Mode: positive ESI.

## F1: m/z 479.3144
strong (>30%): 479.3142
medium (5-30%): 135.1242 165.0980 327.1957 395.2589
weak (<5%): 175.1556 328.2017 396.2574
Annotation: Likely formula C29H44O4 ([M+Na]+, ion C29H44NaO4+). (p = 0.76). RT = 451 s.
Chance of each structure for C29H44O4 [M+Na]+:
  CC(C)=CC(O)C(O)C(C)=CCCC(C)=CCCC1(C)CCc2c(C)c(O)c(C)c(C)c2O1 (in silico) 0.08
  CC(=CCCC(C)=CCCC1(C)CCc2c(C)c(O)c(C)c(C)c2O1)CCC=C(CO)CO 0.04
  not listed 0.88

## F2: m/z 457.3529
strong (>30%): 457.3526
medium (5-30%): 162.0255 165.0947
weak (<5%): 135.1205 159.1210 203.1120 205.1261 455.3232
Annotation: Tentative composition C26H49O6+. A better scan would help confirm this. RT = 476 s

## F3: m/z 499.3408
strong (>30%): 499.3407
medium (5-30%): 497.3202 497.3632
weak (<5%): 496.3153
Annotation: Tentative composition C29H48NaO5+. A better scan would help confirm this. RT = 479 s

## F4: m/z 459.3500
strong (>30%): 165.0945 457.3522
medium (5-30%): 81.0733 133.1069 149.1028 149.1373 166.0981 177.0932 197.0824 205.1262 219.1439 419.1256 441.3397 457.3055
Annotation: Tentative composition C29H47O4+. A better scan would help confirm this. Some main peaks are unassigned, so the spectrum may be mixed. RT = 479 s

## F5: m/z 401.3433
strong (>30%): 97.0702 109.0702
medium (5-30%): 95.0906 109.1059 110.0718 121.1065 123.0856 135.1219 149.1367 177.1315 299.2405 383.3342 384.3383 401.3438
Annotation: Neutral losses: H2O to 383.3342. Likely formula C27H44O2 ([M+H]+, ion C27H45O2+). Some main peaks are unassigned, so the spectrum may be mixed. RT = 487 s

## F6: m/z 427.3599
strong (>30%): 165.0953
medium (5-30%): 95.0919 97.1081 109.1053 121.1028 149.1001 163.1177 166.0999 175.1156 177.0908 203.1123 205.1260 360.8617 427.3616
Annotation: Tentative composition C29H47O2+. A better scan would help confirm this. Some main peaks are unassigned, so the spectrum may be mixed. RT = 492 s

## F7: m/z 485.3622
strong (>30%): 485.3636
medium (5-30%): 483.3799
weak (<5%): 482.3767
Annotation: Composition C29H50NaO4+; not identified further. Another ion of the same compound would help confirm this. RT = 492 s

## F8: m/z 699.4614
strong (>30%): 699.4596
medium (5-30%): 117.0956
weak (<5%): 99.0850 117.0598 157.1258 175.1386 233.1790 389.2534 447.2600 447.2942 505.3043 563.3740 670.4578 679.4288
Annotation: No annotation. RT = 510 s

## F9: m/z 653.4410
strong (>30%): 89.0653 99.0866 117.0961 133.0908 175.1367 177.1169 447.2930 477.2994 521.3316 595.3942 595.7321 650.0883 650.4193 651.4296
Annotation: No annotation. RT = 517 s

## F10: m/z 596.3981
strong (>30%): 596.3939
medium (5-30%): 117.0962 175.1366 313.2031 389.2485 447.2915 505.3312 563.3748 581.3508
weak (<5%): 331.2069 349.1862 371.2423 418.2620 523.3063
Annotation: Neutral losses: C3H9NO2 to 505.3312. RT = 526 s

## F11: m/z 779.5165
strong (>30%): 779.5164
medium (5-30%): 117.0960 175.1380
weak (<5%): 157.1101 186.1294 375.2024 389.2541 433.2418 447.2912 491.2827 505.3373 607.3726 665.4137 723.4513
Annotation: Neutral losses: C4H8 to 723.4513. RT = 531 s

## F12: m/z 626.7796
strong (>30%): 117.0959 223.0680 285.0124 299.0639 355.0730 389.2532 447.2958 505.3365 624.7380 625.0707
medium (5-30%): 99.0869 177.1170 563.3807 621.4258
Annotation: Likely siloxane background ion. (p = 0.95). RT = 536 s

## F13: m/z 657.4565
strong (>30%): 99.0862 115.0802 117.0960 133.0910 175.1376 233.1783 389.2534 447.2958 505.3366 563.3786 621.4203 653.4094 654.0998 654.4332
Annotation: Tentative composition C34H66NaO10+. This spectrum alone may not be enough to confirm it. Some main peaks are unassigned, so the spectrum may be mixed. RT = 570 s

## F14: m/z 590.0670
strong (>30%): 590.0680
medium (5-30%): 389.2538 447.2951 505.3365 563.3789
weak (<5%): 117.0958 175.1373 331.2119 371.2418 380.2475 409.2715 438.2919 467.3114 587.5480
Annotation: Likely inorganic or metal-containing ion. A better scan would help confirm this. (p = 0.77). RT = 603 s

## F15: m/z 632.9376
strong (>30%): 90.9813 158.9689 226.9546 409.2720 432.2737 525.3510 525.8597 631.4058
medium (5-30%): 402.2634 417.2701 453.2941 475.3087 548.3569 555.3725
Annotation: Likely inorganic or metal-containing ion. A better scan would help confirm this. (p = 0.78). RT = 709 s

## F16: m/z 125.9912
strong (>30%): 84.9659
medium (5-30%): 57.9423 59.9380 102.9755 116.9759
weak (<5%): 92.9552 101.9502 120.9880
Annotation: Likely inorganic or metal-containing ion. (p = 0.80). RT = 746 s

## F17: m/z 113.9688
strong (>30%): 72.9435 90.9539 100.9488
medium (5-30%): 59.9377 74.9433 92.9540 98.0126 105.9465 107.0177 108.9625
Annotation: Likely inorganic or metal-containing ion. (p = 0.80). RT = 746 s

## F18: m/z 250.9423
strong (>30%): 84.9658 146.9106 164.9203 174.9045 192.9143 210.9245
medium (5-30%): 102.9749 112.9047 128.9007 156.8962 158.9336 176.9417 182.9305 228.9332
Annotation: Likely inorganic or metal-containing ion. (p = 0.80). RT = 747 s

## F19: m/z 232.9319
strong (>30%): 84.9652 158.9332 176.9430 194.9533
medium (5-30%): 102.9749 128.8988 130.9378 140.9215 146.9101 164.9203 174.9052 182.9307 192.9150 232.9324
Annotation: Likely inorganic or metal-containing ion. (p = 0.80). RT = 747 s

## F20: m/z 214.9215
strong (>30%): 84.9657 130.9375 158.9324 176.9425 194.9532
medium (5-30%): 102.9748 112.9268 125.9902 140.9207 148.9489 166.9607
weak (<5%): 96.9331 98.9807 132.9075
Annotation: Likely inorganic or metal-containing ion. (p = 0.80). RT = 749 s

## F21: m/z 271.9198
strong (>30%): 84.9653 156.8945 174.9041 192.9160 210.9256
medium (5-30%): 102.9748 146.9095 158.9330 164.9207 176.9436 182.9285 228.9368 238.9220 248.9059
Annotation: Likely inorganic or metal-containing ion. (p = 0.80). RT = 751 s

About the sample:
Sample origin: Mus musculus
MS platform: impact
Material: feces
Method: LC-MS C18 positive ESI, maXis Impact
Extract: 50% methanol
Time: day 28 post-infection
Health: Chagas disease (infected)
Treatment: Trypanosoma cruzi infection (CL+Luc)
Infection phase: post
Latitude and longitude as deposited: 32.84 N, 117.26 W
